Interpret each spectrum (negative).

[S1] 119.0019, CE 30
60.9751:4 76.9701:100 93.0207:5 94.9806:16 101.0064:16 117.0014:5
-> Reads as inorganic or metal-containing ion. (p = 0.80) The spectrum may be mixed. Retention 7.4 min.

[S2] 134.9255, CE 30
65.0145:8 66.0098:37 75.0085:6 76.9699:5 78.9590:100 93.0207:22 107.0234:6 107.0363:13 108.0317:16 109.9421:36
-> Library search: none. No formula scored well. The spectrum may be mixed. Retention 7.4 min.

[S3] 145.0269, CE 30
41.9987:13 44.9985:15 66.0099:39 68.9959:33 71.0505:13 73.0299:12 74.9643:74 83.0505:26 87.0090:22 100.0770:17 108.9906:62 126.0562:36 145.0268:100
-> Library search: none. No formula scored well. Fragments with one fitting formula: 87.0090 C3H3O3-, 73.0299 C3H5O2-. The spectrum may be mixed. Retention 7.4 min.

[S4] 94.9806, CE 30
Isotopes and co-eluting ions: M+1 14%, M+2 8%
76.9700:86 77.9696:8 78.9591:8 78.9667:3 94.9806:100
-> Reads as inorganic or metal-containing ion. (p = 0.80). Retention 7.4 min.

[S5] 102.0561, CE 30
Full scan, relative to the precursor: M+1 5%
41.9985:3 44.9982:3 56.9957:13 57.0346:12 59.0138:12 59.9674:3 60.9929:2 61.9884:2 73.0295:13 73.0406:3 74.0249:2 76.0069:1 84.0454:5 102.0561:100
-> Ion formula C4H8NO2-; adduct and structure open. (p = 1.00). Retention 7.4 min.
Peaks:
- 41.9985 CNO- (loss of C3H8O)
- 44.9982 CHO2- (loss of C3H7N)
- 57.0346 C3H5O- (loss of CH3NO)
- 59.0138 C2H3O2- (loss of C2H5N)
- 73.0295 C3H5O2- (loss of CH3N)
- 74.0249 C2H4NO2- (loss of C2H4)
- 84.0454 C4H6NO- (loss of H2O)
- 102.0561 precursor

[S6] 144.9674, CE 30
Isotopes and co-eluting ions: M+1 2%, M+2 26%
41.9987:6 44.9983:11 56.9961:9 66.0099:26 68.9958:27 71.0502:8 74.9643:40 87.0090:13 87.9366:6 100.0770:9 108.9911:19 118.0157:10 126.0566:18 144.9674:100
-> Ion C3HClF3O-, likely [M-H]- of C3H2ClF3O; structure open. Retention 7.4 min.

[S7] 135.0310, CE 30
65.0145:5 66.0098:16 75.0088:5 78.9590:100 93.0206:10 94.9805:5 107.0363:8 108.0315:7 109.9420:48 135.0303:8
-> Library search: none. No formula scored well. Fragments with one fitting formula: 107.0363 C4H3N4-. The spectrum may be mixed. Retention 7.4 min.

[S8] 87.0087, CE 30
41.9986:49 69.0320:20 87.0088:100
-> Ion formula C3H3O3-; adduct and structure open. Possibly formed in the source. The spectrum may be mixed. Retention 7.4 min.

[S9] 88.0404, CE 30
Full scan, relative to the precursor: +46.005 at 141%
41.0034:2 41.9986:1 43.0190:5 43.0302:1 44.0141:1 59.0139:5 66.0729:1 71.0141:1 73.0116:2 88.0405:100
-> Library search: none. No formula scored well. Losses from the precursor: NH3 to 71.0141, CH3NO to 43.0190, C2H6O to 41.9986. Fragments with one fitting formula: 71.0141 C3H3O2-, 59.0139 C2H3O2-, 43.0190 C2H3O-, 41.0034 C2HO-. Retention 7.4 min.

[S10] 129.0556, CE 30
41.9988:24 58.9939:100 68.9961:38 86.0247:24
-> Tentative composition C6H9O3-. The spectrum may be mixed. Retention 7.4 min.

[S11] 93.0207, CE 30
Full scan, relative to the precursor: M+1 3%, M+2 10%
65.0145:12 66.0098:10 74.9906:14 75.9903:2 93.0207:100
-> Ion C3HN4-, likely [M-H]- of C3H2N4; structure open. Retention 7.4 min.

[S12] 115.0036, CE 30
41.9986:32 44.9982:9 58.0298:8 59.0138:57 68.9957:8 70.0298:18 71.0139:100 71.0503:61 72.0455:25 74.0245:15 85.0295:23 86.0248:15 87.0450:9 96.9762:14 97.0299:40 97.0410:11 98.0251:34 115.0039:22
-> Ion formula C4H3O4-; adduct and structure open. The spectrum may be mixed. Retention 7.4 min.

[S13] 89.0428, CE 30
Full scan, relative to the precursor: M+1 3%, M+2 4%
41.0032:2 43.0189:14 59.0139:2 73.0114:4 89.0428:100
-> Tentative composition C4H9S-. Retention 7.4 min.

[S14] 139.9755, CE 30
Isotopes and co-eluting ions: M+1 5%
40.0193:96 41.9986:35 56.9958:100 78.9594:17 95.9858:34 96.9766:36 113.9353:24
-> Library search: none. No formula scored well. Losses from the precursor: CO2 to 95.9858, H3PO4 to 41.9986. Retention 7.4 min.

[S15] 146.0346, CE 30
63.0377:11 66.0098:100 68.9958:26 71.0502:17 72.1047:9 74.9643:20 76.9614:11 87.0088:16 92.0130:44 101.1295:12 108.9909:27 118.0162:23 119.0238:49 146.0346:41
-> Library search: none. No formula scored well. Losses from the precursor: HCN to 119.0238. Fragments with one fitting formula: 87.0088 C3H3O3-. Retention 7.4 min.

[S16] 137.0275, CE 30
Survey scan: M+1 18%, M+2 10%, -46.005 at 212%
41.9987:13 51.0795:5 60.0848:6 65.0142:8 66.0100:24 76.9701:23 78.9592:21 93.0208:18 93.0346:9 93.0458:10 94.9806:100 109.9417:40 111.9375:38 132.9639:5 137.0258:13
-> Reads as inorganic or metal-containing ion. (p = 0.80). Retention 7.4 min.

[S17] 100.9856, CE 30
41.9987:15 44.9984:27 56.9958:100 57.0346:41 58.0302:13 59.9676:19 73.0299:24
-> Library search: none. No formula scored well. Losses from the precursor: CO2 to 56.9958. The spectrum may be mixed. Retention 7.4 min.

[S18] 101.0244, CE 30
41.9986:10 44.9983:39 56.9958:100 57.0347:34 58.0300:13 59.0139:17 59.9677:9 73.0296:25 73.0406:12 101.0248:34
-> Ion formula C4H5O3-; adduct and structure open. The spectrum may be mixed. Retention 7.4 min.

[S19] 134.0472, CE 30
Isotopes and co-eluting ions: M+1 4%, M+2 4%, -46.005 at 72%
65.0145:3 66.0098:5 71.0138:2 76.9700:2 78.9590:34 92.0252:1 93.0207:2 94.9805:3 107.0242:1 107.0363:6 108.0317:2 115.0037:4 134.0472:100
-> Ion formula C5H4N5-; adduct and structure open. Retention 7.4 min.

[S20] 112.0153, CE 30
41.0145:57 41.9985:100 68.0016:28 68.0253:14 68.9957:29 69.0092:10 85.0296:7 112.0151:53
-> Ion C3H2N3O2-, likely [M-H]- of C3H3N3O2; structure open. (p = 0.88) The spectrum may be mixed. Retention 7.4 min.
Peaks:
- 41.9985 CNO- (loss of C2H2N2O)
- 68.0016 C2N2O-•
- 69.0092 C2HN2O- (loss of HNCO)
- 112.0151 precursor
Ranked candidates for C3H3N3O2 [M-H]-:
- 2-amino-1H-imidazole-4,5-dione, NC1=NC(=O)C(=O)N1 0.19
- 1H-1,3,5-triazine-2,4-dione, O=c1nc[nH]c(=O)[nH]1 0.10
- 2H-1,2,4-triazine-3,5-dione, O=c1cn[nH]c(=O)[nH]1 0.06
- other 0.65

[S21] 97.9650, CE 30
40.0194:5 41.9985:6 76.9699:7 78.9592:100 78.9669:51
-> Reads as inorganic or metal-containing ion. (p = 0.80) The spectrum may be mixed. Retention 7.4 min.

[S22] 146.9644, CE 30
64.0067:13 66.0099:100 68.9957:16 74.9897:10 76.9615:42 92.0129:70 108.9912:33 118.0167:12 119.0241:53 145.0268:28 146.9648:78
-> Tentative composition C3HClF3O-. The selected precursor is its M+2 isotope peak. The spectrum may be mixed. Retention 7.4 min.

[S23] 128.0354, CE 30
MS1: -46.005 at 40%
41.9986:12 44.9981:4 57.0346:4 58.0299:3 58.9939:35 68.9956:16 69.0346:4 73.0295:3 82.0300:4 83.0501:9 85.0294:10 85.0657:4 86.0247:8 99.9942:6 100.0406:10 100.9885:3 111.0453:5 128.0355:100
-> Ion formula C5H6NO3-; adduct and structure open. Retention 7.4 min.

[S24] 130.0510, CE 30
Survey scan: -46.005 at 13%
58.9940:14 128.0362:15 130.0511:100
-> Ion formula C5H8NO3-; adduct and structure open. This scan alone may not settle the call. Retention 7.4 min.

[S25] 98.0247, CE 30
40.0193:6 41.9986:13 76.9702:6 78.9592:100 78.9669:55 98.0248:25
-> Tentative composition C4H4NO2-. The spectrum may be mixed. Retention 7.4 min.

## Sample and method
Instrument: Thermo Orbitrap Exploris 120
Preparation in this study: Cells scraped in cold 80% methanol, sonicated, dried under nitrogen, reconstituted; HILIC (BEH Amide) negative-mode Orbitrap Exploris 120, m/z 70-1050, MS2 HCD; pooled QC injected every 10 runs.
This injection: run type: pooled QC; material: Tumor cells; chromatography: HILIC; ACQUITY UPLC BEH Amide (150 x 2.1 mm, 1.7 μm)
Dataset: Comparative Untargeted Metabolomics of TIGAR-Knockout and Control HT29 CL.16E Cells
